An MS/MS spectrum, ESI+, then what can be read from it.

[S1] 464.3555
Tall, 33-100% | 57.071 [C4H9+], 171.138 [C10H19O2+]
Medium, 8-33% | 45.033 [C2H5O+], 71.085 [C5H11+], 89.060
Short, 0-8% | 59.049 [C3H7O+], 73.026, 97.098, 99.116, 107.083, 133.084, 172.961, 191.181, 259.244, 390.962
-> Likely Tetraethylene glycol di(2-ethylhexanoate), CCCCC(CC)C(=O)OCCOCCOCCOCCOC(=O)C(CC)CCCC or a close isomer (C24H46O7, [M+NH4]+). Elutes at 16.1 min.
Possible structures for C24H46O7 [M+NH4]+ (probability): Tetraethylene glycol di(2-ethylhexanoate), CCCCC(CC)C(=O)OCCOCCOCCOCCOC(=O)C(CC)CCCC, p=44% | something else, p=56%

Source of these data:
Source: Sandwithia guyanensis
MS platform: 6520 Quadrupole Time-of-Flight LC/MS
Preparation in this study: Bark extract fractionated chromatographically; fractions analysed by LC-MS/MS in positive mode on an Agilent 6520 QTOF.
Material: bark
Fraction: F13
Data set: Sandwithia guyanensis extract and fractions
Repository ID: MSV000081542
